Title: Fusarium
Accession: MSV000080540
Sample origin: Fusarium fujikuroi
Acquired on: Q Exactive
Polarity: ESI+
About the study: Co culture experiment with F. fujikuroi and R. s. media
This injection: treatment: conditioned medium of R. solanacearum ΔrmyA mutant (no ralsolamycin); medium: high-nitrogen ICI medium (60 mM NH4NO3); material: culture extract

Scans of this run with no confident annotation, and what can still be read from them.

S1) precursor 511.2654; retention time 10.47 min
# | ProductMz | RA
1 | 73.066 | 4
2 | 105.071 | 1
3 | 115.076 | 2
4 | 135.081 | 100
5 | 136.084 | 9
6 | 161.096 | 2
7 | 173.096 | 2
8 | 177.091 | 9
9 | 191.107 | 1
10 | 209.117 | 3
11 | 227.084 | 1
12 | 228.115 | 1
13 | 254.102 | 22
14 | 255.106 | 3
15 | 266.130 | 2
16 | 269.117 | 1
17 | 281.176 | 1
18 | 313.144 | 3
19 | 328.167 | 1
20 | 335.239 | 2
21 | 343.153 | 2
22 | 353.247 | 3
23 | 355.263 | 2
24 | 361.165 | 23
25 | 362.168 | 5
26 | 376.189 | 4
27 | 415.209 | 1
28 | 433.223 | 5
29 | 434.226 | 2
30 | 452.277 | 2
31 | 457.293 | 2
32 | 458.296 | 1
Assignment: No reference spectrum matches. Candidate ion formulas, none certain: C25H39N2O9+, score 0.14.

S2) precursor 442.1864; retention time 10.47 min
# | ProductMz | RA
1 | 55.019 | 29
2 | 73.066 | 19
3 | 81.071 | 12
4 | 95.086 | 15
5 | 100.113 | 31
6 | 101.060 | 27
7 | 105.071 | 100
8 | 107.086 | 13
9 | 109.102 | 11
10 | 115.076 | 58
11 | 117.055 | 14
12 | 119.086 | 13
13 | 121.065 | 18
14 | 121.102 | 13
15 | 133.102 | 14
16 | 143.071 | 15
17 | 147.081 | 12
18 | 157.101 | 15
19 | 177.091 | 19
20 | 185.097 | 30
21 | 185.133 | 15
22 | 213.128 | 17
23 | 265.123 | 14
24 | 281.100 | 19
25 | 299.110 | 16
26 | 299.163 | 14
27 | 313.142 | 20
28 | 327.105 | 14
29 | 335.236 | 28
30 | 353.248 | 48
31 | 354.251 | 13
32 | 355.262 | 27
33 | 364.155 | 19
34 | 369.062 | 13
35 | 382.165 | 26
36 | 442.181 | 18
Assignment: C24H28NO7+; most likely C24H27NO7 as [M+H]+. No structure assigned. A better scan would help confirm this. (p = 0.72).
Candidates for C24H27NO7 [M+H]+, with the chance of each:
  Platensimycin, CC12CC34C=CC(=O)C(C)(CCC(=O)Nc5c(O)ccc(C(=O)O)c5O)C3C(CC1C4)O2 (0.17)
  Platencin A1, C=C1CC23C=CC(=O)C(C)(CCC(=O)Nc4c(O)ccc(C(=O)O)c4O)C2CC1CC3O (0.04)
  none of these (0.79)

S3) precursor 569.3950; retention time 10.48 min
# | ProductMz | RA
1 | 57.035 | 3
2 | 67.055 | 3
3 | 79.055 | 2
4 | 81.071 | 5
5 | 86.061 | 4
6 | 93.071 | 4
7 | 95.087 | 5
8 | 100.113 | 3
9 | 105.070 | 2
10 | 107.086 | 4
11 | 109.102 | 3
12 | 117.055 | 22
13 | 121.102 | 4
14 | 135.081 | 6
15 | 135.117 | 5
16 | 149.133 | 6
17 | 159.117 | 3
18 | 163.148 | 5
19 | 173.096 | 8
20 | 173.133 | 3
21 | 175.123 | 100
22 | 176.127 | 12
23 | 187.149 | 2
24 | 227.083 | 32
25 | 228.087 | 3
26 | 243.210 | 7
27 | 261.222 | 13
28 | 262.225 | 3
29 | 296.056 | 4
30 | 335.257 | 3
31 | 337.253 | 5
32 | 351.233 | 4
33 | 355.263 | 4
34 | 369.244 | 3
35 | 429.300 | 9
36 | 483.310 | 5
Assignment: Fragments: 227.083 C13H11N2O2+, 175.123 C11H15N2+, 117.055 C5H9O3+. Ion formula probably C34H53N2O5+. (p = 0.53)

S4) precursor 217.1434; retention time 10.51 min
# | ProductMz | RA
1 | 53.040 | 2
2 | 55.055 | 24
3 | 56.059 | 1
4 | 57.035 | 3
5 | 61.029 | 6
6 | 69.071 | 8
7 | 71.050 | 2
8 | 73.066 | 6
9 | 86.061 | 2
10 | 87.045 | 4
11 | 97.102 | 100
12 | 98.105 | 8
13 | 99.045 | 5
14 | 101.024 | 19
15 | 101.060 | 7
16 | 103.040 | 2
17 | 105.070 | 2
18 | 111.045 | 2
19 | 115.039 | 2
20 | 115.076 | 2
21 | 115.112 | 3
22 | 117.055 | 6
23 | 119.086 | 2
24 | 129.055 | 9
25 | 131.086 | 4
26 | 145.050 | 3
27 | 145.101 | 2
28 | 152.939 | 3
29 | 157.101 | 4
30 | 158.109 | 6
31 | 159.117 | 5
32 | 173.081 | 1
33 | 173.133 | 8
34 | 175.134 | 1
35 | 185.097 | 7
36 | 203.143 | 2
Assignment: Assigned ions: 129.055 C6H9O3+, 101.060 C5H9O2+, 101.024 C4H5O3+, 97.102 C7H13+, 69.071 C5H9+, 55.055 C4H7+. C11H21O4+; most likely C11H20O4 as [M+H]+. No structure assigned. (p = 0.83).
Candidates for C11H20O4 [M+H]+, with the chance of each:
  [2-(acetyloxymethyl)-2-methylpentyl] acetate, CCCC(C)(COC(C)=O)COC(C)=O (0.07)
  2-(acetyloxymethyl)hexyl acetate, CCCCC(COC(C)=O)COC(C)=O (0.04)
  none of these (0.89)

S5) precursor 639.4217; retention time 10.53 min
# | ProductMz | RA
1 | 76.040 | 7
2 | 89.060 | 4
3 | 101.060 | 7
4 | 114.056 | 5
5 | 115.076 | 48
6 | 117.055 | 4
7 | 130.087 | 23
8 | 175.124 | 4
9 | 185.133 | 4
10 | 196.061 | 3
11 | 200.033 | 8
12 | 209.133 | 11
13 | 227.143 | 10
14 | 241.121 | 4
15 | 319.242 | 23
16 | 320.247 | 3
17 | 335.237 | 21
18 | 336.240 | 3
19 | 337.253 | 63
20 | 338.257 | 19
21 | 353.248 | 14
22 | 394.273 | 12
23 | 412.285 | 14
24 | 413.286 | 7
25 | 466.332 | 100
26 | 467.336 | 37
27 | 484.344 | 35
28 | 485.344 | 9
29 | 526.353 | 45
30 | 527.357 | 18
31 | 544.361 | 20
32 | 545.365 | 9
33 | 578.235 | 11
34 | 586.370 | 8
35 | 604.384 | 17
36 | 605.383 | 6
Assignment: C34H59N2O9+; most likely C34H55NO9 as [M+NH4]+. No structure assigned. Class: Steroids and steroid derivatives. Another ion of the same compound would help confirm this. (p = 0.80)

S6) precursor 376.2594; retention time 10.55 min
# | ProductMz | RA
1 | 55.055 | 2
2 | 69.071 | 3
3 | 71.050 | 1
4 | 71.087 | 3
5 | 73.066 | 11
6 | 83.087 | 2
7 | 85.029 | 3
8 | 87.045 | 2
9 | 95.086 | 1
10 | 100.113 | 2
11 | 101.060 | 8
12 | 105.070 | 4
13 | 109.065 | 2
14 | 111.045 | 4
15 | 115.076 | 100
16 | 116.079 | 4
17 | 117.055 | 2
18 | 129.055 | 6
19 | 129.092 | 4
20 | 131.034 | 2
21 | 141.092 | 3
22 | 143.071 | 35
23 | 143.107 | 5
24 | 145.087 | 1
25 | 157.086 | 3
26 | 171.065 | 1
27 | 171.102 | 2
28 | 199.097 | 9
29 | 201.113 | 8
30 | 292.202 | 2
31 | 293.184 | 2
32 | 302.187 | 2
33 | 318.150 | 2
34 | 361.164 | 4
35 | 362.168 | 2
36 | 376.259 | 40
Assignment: C21H34N3O3+; most likely C21H33N3O3 as [M+H]+. No structure assigned. A better scan would help confirm this. (p = 0.77).
Candidates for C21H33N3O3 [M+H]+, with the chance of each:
  CC(C)(C)C(=O)Nc1cc(NC(=O)C(C)(C)C)cc(NC(=O)C(C)(C)C)c1 (0.14)
  none of these (0.86)

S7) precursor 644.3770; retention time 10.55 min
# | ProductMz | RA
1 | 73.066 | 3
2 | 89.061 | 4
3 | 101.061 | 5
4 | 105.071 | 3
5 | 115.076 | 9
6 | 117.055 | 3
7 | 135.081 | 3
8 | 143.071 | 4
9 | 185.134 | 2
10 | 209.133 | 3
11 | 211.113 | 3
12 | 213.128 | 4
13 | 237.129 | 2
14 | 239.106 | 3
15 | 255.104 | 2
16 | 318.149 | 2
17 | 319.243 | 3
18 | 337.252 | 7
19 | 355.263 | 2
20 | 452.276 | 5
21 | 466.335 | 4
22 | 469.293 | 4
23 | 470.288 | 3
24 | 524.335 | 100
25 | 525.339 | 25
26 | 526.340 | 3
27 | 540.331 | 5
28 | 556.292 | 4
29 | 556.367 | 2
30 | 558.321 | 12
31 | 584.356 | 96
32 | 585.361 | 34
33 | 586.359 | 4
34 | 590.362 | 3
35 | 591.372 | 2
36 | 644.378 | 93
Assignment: Fragments: 584.356 C32H51NNaO7+, 524.335 C30H47NNaO5+, 115.076 C6H11O2+, 101.061 C5H9O2+. C34H55NNaO9+; most likely C34H55NO9 as [M+Na]+. No structure assigned. (p = 0.85)

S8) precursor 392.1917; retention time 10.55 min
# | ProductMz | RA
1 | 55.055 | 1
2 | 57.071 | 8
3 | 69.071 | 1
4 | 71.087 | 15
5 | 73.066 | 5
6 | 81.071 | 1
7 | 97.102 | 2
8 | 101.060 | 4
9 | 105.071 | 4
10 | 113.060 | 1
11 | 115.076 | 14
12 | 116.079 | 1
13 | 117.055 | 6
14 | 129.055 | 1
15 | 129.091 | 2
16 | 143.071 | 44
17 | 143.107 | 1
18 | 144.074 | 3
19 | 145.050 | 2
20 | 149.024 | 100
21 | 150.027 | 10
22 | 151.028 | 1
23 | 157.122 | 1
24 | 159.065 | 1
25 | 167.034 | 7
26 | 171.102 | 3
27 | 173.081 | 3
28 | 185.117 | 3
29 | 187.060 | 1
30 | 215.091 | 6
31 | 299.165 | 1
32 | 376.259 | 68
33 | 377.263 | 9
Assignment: Assigned ions: 149.024 C8H5O3+, 115.076 C6H11O2+, 71.087 C5H11+, 57.071 C4H9+. C17H30NO9+; most likely C17H26O9 as [M+NH4]+. No structure assigned. (p = 0.71)

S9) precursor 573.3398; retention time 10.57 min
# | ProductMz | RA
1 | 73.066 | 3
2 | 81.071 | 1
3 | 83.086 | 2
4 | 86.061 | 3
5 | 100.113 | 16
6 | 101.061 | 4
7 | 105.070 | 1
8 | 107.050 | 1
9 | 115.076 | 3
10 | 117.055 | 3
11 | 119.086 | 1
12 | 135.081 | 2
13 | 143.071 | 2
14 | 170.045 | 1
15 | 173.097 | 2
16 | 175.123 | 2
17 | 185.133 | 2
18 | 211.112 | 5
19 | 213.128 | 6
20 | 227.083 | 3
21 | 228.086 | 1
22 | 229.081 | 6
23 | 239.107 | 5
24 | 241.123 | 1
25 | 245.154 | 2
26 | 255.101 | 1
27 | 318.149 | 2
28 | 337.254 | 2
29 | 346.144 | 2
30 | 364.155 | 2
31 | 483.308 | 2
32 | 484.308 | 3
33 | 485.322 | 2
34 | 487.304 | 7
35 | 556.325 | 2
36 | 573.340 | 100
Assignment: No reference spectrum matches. No confident formula. Low-mass fragments fit 117.055 C5H9O3+, 101.061 C5H9O2+, 100.113 C6H14N+, 86.061 C4H8NO+, 73.066 C4H9O+.

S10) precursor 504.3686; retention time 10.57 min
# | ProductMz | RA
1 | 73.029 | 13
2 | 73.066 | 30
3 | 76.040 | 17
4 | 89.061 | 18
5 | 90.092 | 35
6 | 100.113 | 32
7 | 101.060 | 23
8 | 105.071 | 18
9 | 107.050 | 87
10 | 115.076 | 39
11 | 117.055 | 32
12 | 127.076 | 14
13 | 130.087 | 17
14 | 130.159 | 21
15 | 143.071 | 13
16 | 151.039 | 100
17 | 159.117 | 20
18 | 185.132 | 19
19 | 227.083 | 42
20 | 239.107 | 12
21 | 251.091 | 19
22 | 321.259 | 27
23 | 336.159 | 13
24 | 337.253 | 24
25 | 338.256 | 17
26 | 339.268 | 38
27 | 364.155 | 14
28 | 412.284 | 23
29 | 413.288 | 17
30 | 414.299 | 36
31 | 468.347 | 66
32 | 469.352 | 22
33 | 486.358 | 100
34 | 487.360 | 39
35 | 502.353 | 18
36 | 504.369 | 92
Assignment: Fragment formulas: 486.358 C30H48NO4+, 151.039 C8H7O3+, 107.050 C7H7O+. C30H50NO5+; most likely C30H49NO5 as [M+H]+. No structure assigned. Class: Steroids and steroid derivatives. (p = 0.85)

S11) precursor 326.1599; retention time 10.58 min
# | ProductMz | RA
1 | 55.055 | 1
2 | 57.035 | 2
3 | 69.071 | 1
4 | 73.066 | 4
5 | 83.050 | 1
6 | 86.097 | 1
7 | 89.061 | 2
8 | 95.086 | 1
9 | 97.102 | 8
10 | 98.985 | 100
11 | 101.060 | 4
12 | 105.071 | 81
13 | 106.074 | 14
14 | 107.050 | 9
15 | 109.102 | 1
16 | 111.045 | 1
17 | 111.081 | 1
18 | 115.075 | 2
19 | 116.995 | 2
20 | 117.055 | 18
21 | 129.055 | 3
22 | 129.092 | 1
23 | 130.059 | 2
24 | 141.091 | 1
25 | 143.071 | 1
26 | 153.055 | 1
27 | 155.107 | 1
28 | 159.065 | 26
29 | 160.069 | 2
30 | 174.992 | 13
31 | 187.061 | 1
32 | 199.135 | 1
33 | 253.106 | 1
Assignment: Assigned ions: 159.065 C7H11O4+, 117.055 C5H9O3+, 105.071 C8H9+. C16H24NO6+; most likely C16H20O6 as [M+NH4]+. No structure assigned. Some main peaks are unassigned, so the spectrum may be mixed.

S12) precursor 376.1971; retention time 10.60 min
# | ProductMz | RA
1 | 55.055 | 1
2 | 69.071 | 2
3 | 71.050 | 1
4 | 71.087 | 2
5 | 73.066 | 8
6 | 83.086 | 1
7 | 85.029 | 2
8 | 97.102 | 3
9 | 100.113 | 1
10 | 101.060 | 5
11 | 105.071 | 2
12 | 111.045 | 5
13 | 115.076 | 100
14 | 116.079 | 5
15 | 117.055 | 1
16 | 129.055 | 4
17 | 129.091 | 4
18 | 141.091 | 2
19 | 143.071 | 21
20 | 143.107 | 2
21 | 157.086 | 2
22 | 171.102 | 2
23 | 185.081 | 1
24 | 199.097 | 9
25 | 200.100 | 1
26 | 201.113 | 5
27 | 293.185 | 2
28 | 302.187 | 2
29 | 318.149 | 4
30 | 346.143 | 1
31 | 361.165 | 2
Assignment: Fragment formulas: 199.097 C10H15O4+, 115.076 C6H11O2+, 111.045 C6H7O2+, 73.066 C4H9O+. Ion formula probably C17H30NO8+. (p = 0.52)

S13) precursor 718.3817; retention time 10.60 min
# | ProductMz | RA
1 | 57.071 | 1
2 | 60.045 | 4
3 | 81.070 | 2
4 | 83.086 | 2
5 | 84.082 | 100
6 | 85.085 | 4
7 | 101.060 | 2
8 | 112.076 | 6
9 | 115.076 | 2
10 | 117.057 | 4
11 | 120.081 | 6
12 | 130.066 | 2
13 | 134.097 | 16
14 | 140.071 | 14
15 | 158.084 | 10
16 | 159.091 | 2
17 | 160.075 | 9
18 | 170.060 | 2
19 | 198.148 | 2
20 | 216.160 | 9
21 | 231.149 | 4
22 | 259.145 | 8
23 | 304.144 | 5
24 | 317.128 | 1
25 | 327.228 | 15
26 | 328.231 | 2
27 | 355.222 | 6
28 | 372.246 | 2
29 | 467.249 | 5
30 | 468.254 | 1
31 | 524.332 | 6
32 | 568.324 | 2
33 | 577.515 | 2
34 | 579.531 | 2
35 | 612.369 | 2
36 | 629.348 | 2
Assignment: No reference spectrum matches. No confident formula. Low-mass fragments fit 134.097 C9H12N+, 120.081 C8H10N+, 84.082 C5H10N+.

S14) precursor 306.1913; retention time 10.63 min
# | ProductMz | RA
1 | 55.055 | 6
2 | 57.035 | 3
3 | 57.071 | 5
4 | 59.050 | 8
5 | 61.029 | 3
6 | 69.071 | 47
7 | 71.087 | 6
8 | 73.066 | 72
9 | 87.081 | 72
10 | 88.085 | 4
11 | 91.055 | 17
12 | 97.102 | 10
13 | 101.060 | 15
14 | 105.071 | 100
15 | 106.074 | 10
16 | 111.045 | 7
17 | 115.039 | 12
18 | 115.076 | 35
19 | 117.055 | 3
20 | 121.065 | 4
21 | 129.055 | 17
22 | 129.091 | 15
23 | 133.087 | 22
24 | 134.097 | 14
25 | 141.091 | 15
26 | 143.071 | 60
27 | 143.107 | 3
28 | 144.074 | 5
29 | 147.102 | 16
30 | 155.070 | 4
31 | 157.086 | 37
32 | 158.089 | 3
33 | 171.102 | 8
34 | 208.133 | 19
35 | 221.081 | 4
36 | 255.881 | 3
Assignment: Fragment formulas: 105.071 C8H9+, 87.081 C5H11O+, 73.066 C4H9O+. C14H28NO6+; most likely C14H24O6 as [M+NH4]+. No structure assigned. (p = 0.86)

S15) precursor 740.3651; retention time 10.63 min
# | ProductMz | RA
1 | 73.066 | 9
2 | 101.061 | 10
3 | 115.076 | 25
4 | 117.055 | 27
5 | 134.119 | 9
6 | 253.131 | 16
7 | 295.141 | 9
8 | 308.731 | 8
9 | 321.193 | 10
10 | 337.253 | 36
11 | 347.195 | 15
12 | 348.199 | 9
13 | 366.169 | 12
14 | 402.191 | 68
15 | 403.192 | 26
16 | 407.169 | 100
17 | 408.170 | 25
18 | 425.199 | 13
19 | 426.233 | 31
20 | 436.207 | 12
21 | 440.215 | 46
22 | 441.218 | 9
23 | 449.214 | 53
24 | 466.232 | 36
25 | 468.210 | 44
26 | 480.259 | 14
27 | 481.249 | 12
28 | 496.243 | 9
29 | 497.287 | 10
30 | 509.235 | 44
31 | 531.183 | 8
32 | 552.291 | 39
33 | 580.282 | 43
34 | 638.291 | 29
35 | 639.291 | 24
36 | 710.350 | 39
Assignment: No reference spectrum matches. No confident formula. Low-mass fragments fit 134.119 C6H16NO2+, 117.055 C5H9O3+, 101.061 C5H9O2+, 73.066 C4H9O+.
